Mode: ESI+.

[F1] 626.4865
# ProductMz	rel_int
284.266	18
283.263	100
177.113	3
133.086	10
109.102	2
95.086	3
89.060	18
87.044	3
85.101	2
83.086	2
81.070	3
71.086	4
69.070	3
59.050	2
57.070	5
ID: [M+NH4]+ of C32H64O10; probably CCCCCCCCCCCCCCCC(=O)OCCOCCOCCOCCOCCOCCOCCOCCO or a near isomer. Confidence 0.77. Observed at 5.2 min.
Annotated peaks: 57.070 C4H9+; 89.060 C4H9O2+; 133.086 C6H13O3+; 283.263 C18H35O2+
Structure candidates for C32H64O10 [M+NH4]+, most likely first: CCCCCCCCCCCCCCCC(=O)OCCOCCOCCOCCOCCOCCOCCOCCO 77%; not listed 23%

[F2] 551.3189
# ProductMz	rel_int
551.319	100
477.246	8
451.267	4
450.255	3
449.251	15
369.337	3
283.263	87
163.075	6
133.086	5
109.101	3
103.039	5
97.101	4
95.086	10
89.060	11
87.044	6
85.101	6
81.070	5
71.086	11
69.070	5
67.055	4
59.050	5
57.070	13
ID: C28H48NaO9+; most likely C28H48O9 as [M+Na]+. No structure assigned. Confidence 0.74. Observed at 5.2 min.
Annotated peaks: 57.070 C4H9+; 59.050 C3H7O+; 67.055 C5H7+; 69.070 C5H9+; 71.086 C5H11+; 81.070 C6H9+; 85.101 C6H13+; 87.044 C4H7O2+; 89.060 C4H9O2+; 95.086 C7H11+; 97.101 C7H13+; 103.039 C4H7O3+; 133.086 C6H13O3+; 163.075 C10H11O2+; 283.263 C18H35O2+; 477.246 C24H38NaO8+ (C4H10O lost); 551.319 C28H48NaO9+ precursor

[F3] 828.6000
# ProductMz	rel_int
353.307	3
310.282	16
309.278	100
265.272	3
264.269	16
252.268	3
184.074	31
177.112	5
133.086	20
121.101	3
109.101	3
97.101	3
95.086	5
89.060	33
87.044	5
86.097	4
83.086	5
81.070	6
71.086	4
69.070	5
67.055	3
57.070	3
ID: Small ions: 89.060 C4H9O2+, 87.044 C4H7O2+, 81.070 C6H9+, 69.070 C5H9+. Often a marker: 89.060 (polyethylene glycol unit); isomers are possible. Observed at 5.3 min.

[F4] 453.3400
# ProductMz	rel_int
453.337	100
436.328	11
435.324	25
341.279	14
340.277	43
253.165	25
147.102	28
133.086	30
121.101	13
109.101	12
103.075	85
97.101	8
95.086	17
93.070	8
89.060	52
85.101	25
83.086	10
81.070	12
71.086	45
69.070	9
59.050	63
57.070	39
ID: Tentative composition C30H45O3+. This scan alone may not settle the call. Confidence 0.80. Observed at 5.2 min.
Annotated peaks: 57.070 C4H9+; 59.050 C3H7O+; 69.070 C5H9+; 71.086 C5H11+; 81.070 C6H9+; 83.086 C6H11+; 85.101 C6H13+; 93.070 C7H9+; 95.086 C7H11+; 97.101 C7H13+; 103.075 C5H11O2+; 109.101 C8H13+; 121.101 C9H13+; 147.102 C7H15O3+; 340.277 C24H36O+•; 435.324 C30H43O2+ (H2O lost); 453.337 C30H45O3+ precursor

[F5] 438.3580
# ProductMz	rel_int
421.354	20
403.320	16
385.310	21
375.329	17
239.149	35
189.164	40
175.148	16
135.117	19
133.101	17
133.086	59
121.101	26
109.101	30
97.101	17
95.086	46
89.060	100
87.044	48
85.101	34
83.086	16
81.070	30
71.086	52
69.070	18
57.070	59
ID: The ion is C26H48NO4+. This scan alone may not settle the call. Confidence 0.95. Observed at 5.2 min.
Annotated peaks: 57.070 C4H9+; 69.070 C5H9+; 71.086 C5H11+; 81.070 C6H9+; 83.086 C6H11+; 85.101 C6H13+; 87.044 C4H7O2+; 95.086 C7H11+; 97.101 C7H13+; 109.101 C8H13+; 121.101 C9H13+; 133.101 C10H13+; 135.117 C10H15+; 175.148 C13H19+; 189.164 C14H21+; 385.310 C26H41O2+ (2 H2O + NH3 lost); 403.320 C26H43O3+ (H2O + NH3 lost); 421.354 C26H47NO3+•

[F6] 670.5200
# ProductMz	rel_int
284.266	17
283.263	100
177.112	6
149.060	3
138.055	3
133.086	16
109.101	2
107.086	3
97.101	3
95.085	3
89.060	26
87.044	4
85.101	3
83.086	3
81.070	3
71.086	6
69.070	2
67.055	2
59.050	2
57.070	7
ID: Small ions: 89.060 C4H9O2+, 71.086 C5H11+, 57.070 C4H9+. Often a marker: 89.060 (polyethylene glycol unit); isomers are possible. Observed at 5.2 min.

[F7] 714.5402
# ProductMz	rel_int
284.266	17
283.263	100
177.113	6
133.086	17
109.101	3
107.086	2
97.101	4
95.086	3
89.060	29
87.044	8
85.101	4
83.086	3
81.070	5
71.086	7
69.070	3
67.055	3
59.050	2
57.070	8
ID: Tentatively CCCCCCCCCCCCCCCC(=O)OCCOCCOCCOCCOCCOCCOCCOCCOCCOCCO or a related isomer (C36H72O12, [M+NH4]+). Likely class: Fatty Acyls. Confidence 0.62. Observed at 5.2 min.
Annotated peaks: 57.070 C4H9+; 71.086 C5H11+; 81.070 C6H9+; 85.101 C6H13+; 87.044 C4H7O2+; 89.060 C4H9O2+; 133.086 C6H13O3+; 177.113 C8H17O4+; 283.263 C18H35O2+
Structure candidates for C36H72O12 [M+NH4]+, most likely first: CCCCCCCCCCCCCCCC(=O)OCCOCCOCCOCCOCCOCCOCCOCCOCCOCCO 62%; not listed 38%

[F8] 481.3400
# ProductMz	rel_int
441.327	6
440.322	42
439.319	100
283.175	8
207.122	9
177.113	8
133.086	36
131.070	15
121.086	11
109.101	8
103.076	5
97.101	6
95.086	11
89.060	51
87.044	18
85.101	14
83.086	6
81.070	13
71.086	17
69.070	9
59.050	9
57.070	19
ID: Small ions: 121.086 C5H13O3+, 109.101 C8H13+, 97.101 C7H13+, 95.086 C7H11+, 89.060 C4H9O2+, 87.044 C4H7O2+, 85.101 C6H13+, 83.086 C6H11+, 81.070 C6H9+, 71.086 C5H11+, 69.070 C5H9+, 59.050 C3H7O+, 57.070 C4H9+. Often a marker: 89.060 (polyethylene glycol unit); isomers are possible. Observed at 5.3 min.

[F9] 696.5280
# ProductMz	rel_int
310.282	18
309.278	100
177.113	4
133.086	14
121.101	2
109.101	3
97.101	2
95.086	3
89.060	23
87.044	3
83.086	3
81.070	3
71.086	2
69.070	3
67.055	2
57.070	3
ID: Tentatively CCCCCCCCC=CCCCCCCCC(=O)OCCOCCOCCOCCOCCOCCOCCOCCOCCO or a related isomer (C36H70O11, [M+NH4]+). Likely class: Fatty Acyls. Confidence 0.65. Observed at 5.3 min.
Annotated peaks: 89.060 C4H9O2+; 133.086 C6H13O3+; 309.278 C20H37O2+
Structure candidates for C36H70O11 [M+NH4]+, most likely first: CCCCCCCCC=CCCCCCCCC(=O)OCCOCCOCCOCCOCCOCCOCCOCCOCCO 65%; not listed 35%

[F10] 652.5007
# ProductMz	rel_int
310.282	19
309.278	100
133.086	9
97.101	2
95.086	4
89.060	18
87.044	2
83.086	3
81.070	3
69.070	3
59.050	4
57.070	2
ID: Tentatively CCCCCCCCC=CCCCCCCCC(=O)OCCOCCOCCOCCOCCOCCOCCOCCO or a related isomer (C34H66O10, [M+NH4]+). Confidence 0.59. Observed at 5.3 min.
Annotated peaks: 59.050 C3H7O+; 309.278 C20H37O2+
Structure candidates for C34H66O10 [M+NH4]+, most likely first: CCCCCCCCC=CCCCCCCCC(=O)OCCOCCOCCOCCOCCOCCOCCOCCO 59%; not listed 41%

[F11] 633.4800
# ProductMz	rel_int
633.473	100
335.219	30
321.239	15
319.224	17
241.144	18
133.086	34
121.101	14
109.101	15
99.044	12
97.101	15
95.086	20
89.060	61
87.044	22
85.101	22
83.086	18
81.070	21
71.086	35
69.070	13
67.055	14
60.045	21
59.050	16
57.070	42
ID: Small ions: 121.101 C9H13+, 109.101 C8H13+, 97.101 C7H13+, 95.086 C7H11+, 89.060 C4H9O2+, 87.044 C4H7O2+, 85.101 C6H13+, 83.086 C6H11+, 81.070 C6H9+, 71.086 C5H11+, 69.070 C5H9+, 67.055 C5H7+, 60.045 C2H6NO+, 59.050 C3H7O+, 57.070 C4H9+. Often a marker: 89.060 (polyethylene glycol unit); isomers are possible. Observed at 5.3 min.

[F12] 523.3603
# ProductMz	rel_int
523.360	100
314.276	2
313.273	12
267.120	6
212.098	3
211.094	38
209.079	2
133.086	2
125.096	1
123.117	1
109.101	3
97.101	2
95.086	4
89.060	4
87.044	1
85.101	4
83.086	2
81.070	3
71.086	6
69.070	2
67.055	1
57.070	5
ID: Tentative composition C28H52NaO7+. Observed at 5.3 min.
Annotated peaks: 57.070 C4H9+; 69.070 C5H9+; 71.086 C5H11+; 81.070 C6H9+; 83.086 C6H11+; 85.101 C6H13+; 95.086 C7H11+; 97.101 C7H13+; 109.101 C8H13+; 209.079 C9H14NaO4+; 211.094 C9H16NaO4+; 267.120 C12H20NaO5+; 313.273 C19H37O3+; 523.360 C28H52NaO7+ precursor

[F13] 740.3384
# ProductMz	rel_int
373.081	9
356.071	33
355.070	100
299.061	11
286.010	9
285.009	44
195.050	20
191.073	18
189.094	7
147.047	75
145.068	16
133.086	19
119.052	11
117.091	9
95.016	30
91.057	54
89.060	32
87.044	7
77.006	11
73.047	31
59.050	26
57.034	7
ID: Small ions: 89.060 C4H9O2+, 87.044 C4H7O2+, 59.050 C3H7O+, 57.034 C3H5O+. Often a marker: 89.060 (polyethylene glycol unit); isomers are possible. Observed at 5.2 min.

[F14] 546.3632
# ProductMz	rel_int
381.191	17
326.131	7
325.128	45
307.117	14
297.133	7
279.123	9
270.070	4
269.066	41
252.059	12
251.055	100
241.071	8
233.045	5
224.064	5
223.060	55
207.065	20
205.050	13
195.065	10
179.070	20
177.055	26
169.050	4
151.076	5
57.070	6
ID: C28H52NO9+; most likely C28H48O9 as [M+NH4]+. No structure assigned. Confidence 0.88. Observed at 5.2 min.
Annotated peaks: 57.070 C4H9+; 151.076 C9H11O2+; 169.050 C8H9O4+; 177.055 C10H9O3+; 179.070 C10H11O3+; 195.065 C10H11O4+; 205.050 C11H9O4+; 207.065 C11H11O4+; 223.060 C11H11O5+; 233.045 C12H9O5+; 241.071 C11H13O6+; 251.055 C12H11O6+; 269.066 C12H13O7+; 279.123 C15H19O5+; 297.133 C15H21O6+

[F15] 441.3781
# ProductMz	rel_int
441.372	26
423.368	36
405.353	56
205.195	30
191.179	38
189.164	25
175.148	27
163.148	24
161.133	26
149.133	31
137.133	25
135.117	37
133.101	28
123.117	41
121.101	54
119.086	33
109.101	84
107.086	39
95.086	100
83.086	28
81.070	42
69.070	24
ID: Neutral losses: H2O to 423.368. Small ions: 163.148 C12H19+, 161.133 C12H17+, 149.133 C11H17+, 137.133 C10H17+, 135.117 C10H15+, 133.101 C10H13+, 123.117 C9H15+, 121.101 C9H13+, 119.086 C9H11+, 109.101 C8H13+, 107.086 C8H11+, 95.086 C7H11+, 83.086 C6H11+, 81.070 C6H9+, 69.070 C5H9+. Candidate ion formulas, none certain: C27H53O2S+ (100% of fragment height). Observed at 5.3 min.

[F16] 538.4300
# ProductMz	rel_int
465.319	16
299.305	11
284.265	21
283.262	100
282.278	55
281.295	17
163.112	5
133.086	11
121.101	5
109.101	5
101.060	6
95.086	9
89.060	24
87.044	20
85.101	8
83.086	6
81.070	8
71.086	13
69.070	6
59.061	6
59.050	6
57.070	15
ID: Tentative composition C28H60NO8+. Confidence 0.62. Observed at 5.3 min.
Annotated peaks: 57.070 C4H9+; 59.050 C3H7O+; 69.070 C5H9+; 71.086 C5H11+; 81.070 C6H9+; 83.086 C6H11+; 85.101 C6H13+; 87.044 C4H7O2+; 95.086 C7H11+; 101.060 C5H9O2+; 109.101 C8H13+; 121.101 C9H13+; 163.112 C11H15O+; 282.278 C18H36NO+; 283.262 C18H35O2+

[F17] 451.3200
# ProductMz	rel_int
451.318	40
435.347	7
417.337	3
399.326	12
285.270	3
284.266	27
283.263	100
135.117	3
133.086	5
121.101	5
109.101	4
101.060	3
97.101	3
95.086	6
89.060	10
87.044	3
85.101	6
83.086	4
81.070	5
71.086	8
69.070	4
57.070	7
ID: Candidate ion formulas, none certain: C30H43O3+ (80% of fragment height). Under C30H43O3+: main product ions: 283.263 C18H35O2+, 121.101 C9H13+, 109.101 C8H13+, 95.086 C7H11+, 85.101 C6H13+, 83.086 C6H11+, 81.070 C6H9+, 71.086 C5H11+, 69.070 C5H9+, 57.070 C4H9+. Observed at 5.3 min.

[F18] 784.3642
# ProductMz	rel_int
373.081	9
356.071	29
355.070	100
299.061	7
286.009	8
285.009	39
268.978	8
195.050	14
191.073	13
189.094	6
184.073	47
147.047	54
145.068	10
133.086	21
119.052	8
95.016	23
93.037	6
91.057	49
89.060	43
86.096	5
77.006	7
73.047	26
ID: Small ions: 89.060 C4H9O2+, 86.096 C5H12N+. Often a marker: 89.060 (polyethylene glycol unit); isomers are possible. Observed at 5.2 min.

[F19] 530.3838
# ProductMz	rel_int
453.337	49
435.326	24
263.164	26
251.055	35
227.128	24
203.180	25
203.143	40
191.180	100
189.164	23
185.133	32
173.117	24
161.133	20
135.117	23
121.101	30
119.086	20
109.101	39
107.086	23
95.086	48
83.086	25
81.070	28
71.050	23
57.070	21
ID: C32H52NO5+; most likely C32H48O5 as [M+NH4]+. No structure assigned. This scan alone may not settle the call. Confidence 0.90. Observed at 5.3 min.
Annotated peaks: 57.070 C4H9+; 71.050 C4H7O+; 81.070 C6H9+; 83.086 C6H11+; 95.086 C7H11+; 107.086 C8H11+; 109.101 C8H13+; 119.086 C9H11+; 121.101 C9H13+; 135.117 C10H15+; 161.133 C12H17+; 173.117 C9H17O3+; 185.133 C14H17+; 189.164 C14H21+; 191.180 C14H23+; 203.143 C14H19O+; 203.180 C15H23+; 227.128 C12H19O4+; 263.164 C16H23O3+; 435.326 C30H43O2+ (C2H9NO3 lost); 453.337 C30H45O3+ (C2H7NO2 lost)

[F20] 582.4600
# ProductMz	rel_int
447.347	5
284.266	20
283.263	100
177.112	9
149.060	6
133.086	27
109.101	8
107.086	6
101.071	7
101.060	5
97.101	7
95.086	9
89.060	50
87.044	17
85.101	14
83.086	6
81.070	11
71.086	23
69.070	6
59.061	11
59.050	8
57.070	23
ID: Tentatively CCCCCCCCCCCCCCCC(=O)OCCOCCOCCOCCOCCOCCOCCO or a related isomer (C30H60O9, [M+NH4]+). Confidence 0.69. Observed at 5.3 min.
Annotated peaks: 57.070 C4H9+; 59.050 C3H7O+; 69.070 C5H9+; 71.086 C5H11+; 81.070 C6H9+; 83.086 C6H11+; 85.101 C6H13+; 87.044 C4H7O2+; 89.060 C4H9O2+; 95.086 C7H11+; 97.101 C7H13+; 101.060 C5H9O2+; 107.086 C8H11+; 109.101 C8H13+; 133.086 C6H13O3+; 149.060 C9H9O2+; 177.112 C8H17O4+; 283.263 C18H35O2+
Structure candidates for C30H60O9 [M+NH4]+, most likely first: CCCCCCCCCCCCCCCC(=O)OCCOCCOCCOCCOCCOCCOCCO 69%; not listed 31%

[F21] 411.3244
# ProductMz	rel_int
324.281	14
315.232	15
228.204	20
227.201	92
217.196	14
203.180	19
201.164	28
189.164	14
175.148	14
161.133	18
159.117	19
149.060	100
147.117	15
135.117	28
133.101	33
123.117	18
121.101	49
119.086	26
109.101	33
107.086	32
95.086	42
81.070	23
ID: Tentative composition C28H43O2+. This scan alone may not settle the call. Confidence 0.90. Observed at 5.3 min.
Annotated peaks: 81.070 C6H9+; 95.086 C7H11+; 107.086 C8H11+; 109.101 C8H13+; 119.086 C9H11+; 121.101 C9H13+; 123.117 C9H15+; 133.101 C10H13+; 135.117 C10H15+; 147.117 C11H15+; 149.060 C9H9O2+; 159.117 C12H15+; 161.133 C12H17+; 175.148 C13H19+; 189.164 C14H21+; 201.164 C15H21+; 203.180 C15H23+; 217.196 C16H25+; 227.201 C14H27O2+; 315.232 C21H31O2+ (C7H12 lost); 324.281 C24H36+•

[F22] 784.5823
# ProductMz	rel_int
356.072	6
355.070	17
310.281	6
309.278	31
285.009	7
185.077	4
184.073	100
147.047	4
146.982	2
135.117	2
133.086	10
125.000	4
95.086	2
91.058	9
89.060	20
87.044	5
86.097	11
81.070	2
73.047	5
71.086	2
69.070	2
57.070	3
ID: The ion is C42H84NNaO8P+. This scan alone may not settle the call. Confidence 0.92. Observed at 5.2 min.
Annotated peaks: 86.097 C5H12N+; 87.044 C4H7O2+

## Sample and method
Source: Homo sapiens
Instrument: Q Exactive
Run details: material: feces; method: C18 reverse phase, positive ESI, Q Exactive; extract: ethanol-water (9:1)
